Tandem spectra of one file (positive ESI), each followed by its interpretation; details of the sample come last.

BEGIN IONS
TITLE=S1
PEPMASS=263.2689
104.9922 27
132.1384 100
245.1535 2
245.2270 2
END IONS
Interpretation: Best ion formula, uncertain: C14H35N2O2+. Estimated probability 0.74. RT 31.2 min.
Fragment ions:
- 132.1384 C7H18NO+

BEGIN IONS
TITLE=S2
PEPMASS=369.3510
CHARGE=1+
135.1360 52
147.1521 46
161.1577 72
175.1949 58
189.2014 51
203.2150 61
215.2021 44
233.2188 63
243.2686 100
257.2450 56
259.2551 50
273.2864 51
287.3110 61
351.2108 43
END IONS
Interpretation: The ion is C27H45+. This scan alone may not settle the call. Some main peaks are unassigned, so the spectrum may be mixed. RT 31.4 min.

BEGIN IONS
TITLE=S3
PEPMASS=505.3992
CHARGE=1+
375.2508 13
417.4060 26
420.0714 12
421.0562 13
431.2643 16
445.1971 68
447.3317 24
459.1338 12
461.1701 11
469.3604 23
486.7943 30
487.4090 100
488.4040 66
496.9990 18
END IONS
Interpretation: Best ion formula, uncertain: C30H53N2O4+. This scan alone may not settle the call. Some main peaks are unassigned, so the spectrum may be mixed. RT 31.7 min.

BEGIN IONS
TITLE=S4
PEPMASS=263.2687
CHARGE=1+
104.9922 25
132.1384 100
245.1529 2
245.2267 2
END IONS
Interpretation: Best ion formula, uncertain: C14H35N2O2+. Estimated probability 0.74. RT 31.6 min.
Fragment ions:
- 132.1384 C7H18NO+

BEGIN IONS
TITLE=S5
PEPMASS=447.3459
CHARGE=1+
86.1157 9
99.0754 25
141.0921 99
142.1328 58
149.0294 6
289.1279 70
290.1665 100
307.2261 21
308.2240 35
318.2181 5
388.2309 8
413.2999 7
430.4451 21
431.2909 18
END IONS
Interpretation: Best ion formula, uncertain: C28H47O4+. Some main peaks are unassigned, so the spectrum may be mixed. RT 31.0 min.

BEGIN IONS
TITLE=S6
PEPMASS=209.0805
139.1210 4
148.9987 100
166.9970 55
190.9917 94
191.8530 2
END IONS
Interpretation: Best ion formula, uncertain: C11H13O4+. This scan alone may not settle the call. Some main peaks are unassigned, so the spectrum may be mixed. RT 31.8 min.

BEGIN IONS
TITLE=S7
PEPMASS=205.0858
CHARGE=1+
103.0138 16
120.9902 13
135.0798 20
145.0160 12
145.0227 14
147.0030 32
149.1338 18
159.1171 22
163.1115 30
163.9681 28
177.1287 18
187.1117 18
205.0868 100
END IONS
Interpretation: Best ion formula, uncertain: C12H13O3+. The call may need more than this one scan. RT 31.9 min.

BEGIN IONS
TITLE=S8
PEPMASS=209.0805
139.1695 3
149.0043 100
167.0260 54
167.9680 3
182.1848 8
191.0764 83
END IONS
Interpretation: The ion is C11H13O4+. This scan alone may not settle the call. Some main peaks are unassigned, so the spectrum may be mixed. RT 31.0 min.

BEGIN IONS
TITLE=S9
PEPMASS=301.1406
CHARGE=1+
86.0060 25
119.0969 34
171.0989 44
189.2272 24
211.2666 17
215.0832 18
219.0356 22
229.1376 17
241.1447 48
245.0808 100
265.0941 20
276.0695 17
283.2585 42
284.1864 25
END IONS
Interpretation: Best ion formula, uncertain: C16H22NaO4+. RT 31.3 min.

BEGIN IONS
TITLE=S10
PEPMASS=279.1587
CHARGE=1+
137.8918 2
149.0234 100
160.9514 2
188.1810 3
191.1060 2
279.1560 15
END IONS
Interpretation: Ion C16H23O4+, likely [M+H]+ of C16H22O4; structure open. Class: Benzene and substituted derivatives. Estimated probability 0.77. RT 31.3 min.
Fragment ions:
- 149.0234 C8H5O3+
- 279.1560 C16H23O4+ precursor
Candidates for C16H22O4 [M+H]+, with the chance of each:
- Dibutyl phthalate, CCCCOC(=O)c1ccccc1C(=O)OCCCC (0.27)
- Diisobutyl phthalate, CC(C)COC(=O)c1ccccc1C(=O)OCC(C)C (0.08)
- Octyl hydrogen phthalate, CCCCCCCCOC(=O)c1ccccc1C(=O)O (0.06)
- something else (0.59)

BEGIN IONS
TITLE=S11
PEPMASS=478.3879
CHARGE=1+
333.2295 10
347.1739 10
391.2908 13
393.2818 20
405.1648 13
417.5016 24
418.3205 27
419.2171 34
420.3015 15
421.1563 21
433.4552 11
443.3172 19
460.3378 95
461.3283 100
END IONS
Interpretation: Best ion formula, uncertain: C29H52NO4+. This scan alone may not settle the call. Some main peaks are unassigned, so the spectrum may be mixed. RT 31.9 min.

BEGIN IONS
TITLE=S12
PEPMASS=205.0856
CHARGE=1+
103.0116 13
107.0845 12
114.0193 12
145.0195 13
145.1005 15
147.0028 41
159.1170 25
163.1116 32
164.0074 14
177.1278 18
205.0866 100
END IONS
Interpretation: Best ion formula, uncertain: C12H13O3+. This scan alone may not settle the call. RT 31.5 min.

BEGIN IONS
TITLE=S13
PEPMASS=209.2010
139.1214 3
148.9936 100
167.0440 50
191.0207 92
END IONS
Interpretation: Reads as siloxane background ion. This scan alone may not settle the call. Estimated probability 0.82. RT 31.4 min.

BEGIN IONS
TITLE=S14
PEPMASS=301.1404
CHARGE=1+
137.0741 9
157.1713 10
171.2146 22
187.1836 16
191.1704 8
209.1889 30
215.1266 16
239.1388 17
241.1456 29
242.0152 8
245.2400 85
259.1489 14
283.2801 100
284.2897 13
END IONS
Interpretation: Best ion formula, uncertain: C16H22NaO4+. This scan alone may not settle the call. RT 31.7 min.

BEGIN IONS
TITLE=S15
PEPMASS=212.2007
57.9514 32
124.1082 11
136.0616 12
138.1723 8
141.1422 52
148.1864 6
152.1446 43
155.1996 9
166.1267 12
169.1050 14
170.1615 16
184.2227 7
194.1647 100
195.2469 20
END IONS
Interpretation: Best ion formula, uncertain: C13H26NO+. This scan alone may not settle the call. Some main peaks are unassigned, so the spectrum may be mixed. RT 31.7 min.

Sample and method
Sample origin: Homo sapiens
Acquired on: LTQ Orbitrap Velos
This injection: time: 24 h; extract: chloroform/methanol lipid phase (MPLEx); treatment: Ebola virus infection; method: lipidomics LC-MS/MS positive mode, LTQ Orbitrap Velos; material: hepatocarcinoma cell line cells
Project: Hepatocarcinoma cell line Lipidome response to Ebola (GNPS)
Keywords: omics, lipidomics, Ebola
